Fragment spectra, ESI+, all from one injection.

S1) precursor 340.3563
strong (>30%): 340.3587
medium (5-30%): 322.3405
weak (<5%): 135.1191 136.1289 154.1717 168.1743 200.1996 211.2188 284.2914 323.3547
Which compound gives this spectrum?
Ion formula probably C22H46NO+. A better scan would help confirm this. RT = 570 s

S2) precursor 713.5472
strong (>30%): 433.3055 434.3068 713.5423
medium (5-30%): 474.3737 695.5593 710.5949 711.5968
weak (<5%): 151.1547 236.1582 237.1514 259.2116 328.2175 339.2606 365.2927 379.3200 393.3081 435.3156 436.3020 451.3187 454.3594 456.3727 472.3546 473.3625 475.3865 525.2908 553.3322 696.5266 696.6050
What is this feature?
Ion formula probably C46H74NaO4+. RT = 578 s

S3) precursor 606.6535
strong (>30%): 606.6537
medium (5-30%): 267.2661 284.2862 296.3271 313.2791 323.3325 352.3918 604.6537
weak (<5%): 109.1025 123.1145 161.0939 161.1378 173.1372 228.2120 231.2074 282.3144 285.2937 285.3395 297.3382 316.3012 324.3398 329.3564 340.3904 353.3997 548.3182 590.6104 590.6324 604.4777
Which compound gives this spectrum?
Low-mass fragments fit 109.1025 C8H13+. RT = 578 s

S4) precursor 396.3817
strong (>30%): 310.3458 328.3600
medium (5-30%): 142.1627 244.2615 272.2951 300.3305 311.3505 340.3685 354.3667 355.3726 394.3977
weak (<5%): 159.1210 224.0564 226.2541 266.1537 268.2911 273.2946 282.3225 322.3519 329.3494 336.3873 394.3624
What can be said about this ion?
Ion formula probably C25H50NO2+. A better scan would help confirm this. RT = 580 s

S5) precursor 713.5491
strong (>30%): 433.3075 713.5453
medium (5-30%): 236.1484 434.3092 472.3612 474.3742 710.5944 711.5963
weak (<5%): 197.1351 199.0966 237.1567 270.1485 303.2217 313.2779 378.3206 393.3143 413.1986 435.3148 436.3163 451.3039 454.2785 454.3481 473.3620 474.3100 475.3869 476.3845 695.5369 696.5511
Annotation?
Ion formula probably C46H74NaO4+. Confidence 0.63. RT = 582 s.
Peak assignments: 433.3075 C28H42NaO2+; 713.5453 C46H74NaO4+ precursor
Chance of each structure for C46H74O4 [M+Na]+: CCCCCC=CCC=CCCCCCCCC(=O)OC1CCC2(C)C3CCC4(C)C(C(C)C=CC(C)C(C)C)CCC4C34C=CC2(C1)OO4: 0.30; Erinarol B, CCCCCC=CCC=CCCCCCCCC(=O)OC1C2=C3CCC(C(C)C=CC(C)C(C)C)C3(C)CCC2C2(C)CCC(O)CC23OC13: 0.06; CCCCCC=CCC=CCCCCCCCC(=O)OC1CCC2(C)C3CCC4(C)C(CCC4C(C)C=CC(C)C(C)C)C3=CC(=O)C2(O)C1 (in silico): 0.03; not listed: 0.61

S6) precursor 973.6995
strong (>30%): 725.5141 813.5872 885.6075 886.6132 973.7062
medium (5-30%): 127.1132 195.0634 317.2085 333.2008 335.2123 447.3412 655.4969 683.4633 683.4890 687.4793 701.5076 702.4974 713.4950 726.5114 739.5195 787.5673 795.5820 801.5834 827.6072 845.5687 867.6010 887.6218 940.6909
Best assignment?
Low-mass fragments fit 127.1132 C8H15O+. RT = 583 s

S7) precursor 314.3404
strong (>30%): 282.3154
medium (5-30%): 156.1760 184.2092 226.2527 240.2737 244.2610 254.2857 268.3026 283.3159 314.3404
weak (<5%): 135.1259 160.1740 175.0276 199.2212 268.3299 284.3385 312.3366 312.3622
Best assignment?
Mass differences fit CH4O to 282.3154. Tentative formulas, best first: C20H44NO+ 0.60. Top candidate: [M+H]+ of C20H43NO. Under C20H44NO+: main product ions: 282.3154 C19H40N+, 268.3026 C18H38N+, 254.2857 C17H36N+, 226.2527 C15H32N+, 156.1760 C10H22N+. RT = 584 s

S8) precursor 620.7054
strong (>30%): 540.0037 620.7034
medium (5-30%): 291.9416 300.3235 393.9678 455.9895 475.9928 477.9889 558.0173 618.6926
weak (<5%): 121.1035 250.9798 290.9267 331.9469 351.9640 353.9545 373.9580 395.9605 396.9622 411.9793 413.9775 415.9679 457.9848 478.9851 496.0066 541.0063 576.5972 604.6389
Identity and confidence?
Likely inorganic or metal-containing ion. Confidence 0.80. RT = 591 s

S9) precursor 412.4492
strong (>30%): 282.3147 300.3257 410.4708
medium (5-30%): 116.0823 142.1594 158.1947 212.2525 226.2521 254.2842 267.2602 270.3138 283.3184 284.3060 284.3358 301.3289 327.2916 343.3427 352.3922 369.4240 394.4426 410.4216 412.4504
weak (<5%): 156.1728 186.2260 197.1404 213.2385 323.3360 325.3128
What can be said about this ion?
Ion formula C27H58NO+; adduct and structure open. A better scan would help confirm this. RT = 592 s

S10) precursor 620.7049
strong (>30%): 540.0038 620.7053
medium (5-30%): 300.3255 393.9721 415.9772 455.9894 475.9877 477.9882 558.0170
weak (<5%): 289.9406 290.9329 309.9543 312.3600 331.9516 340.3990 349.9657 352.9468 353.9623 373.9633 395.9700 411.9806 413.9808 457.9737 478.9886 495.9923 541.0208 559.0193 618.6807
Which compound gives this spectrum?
Likely inorganic or metal-containing ion. Confidence 0.80. RT = 593 s

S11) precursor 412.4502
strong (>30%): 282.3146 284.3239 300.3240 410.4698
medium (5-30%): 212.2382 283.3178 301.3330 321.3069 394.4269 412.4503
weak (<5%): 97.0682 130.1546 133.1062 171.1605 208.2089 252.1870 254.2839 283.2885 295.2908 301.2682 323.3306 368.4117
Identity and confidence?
Ion formula C27H58NO+; adduct and structure open. A better scan would help confirm this. RT = 594 s

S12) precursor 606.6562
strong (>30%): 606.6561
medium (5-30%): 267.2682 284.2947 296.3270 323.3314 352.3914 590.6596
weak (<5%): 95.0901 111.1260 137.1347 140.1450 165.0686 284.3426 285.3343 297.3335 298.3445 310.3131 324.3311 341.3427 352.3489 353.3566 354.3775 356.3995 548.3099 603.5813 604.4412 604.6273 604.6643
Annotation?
Likely siloxane background ion. A better scan would help confirm this. Confidence 0.93. RT = 600 s

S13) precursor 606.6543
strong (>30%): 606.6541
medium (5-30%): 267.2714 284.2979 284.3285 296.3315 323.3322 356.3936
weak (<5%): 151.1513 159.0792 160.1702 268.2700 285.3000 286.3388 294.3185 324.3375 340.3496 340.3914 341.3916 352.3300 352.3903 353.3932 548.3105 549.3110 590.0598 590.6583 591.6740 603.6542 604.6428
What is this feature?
Likely siloxane background ion. A better scan would help confirm this. Confidence 0.93. RT = 601 s

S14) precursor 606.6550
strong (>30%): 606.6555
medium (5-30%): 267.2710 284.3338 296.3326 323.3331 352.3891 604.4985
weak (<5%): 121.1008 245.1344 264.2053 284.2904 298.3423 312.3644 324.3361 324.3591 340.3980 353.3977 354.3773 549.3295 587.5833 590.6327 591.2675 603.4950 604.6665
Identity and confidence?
Likely siloxane background ion. A better scan would help confirm this. Confidence 0.93. RT = 602 s

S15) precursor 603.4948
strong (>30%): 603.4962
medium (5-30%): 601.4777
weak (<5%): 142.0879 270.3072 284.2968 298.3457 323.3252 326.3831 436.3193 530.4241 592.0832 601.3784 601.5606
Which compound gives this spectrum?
Ion formula probably C38H67O5+. A better scan would help confirm this. RT = 605 s

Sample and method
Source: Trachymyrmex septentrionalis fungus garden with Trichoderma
Acquired on: impact
Study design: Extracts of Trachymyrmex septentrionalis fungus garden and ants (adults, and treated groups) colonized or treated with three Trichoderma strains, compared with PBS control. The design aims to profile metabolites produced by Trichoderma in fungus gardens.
Extract: dichloromethane-methanol 2:1
Material: fungus garden
Treatment: Trichoderma sp. JKS1879
Data set: Trachymyrmex septentrionalis fungus garden colonized with Trichoderma sp JKS1879 JKS1921 and JKS1884
Repository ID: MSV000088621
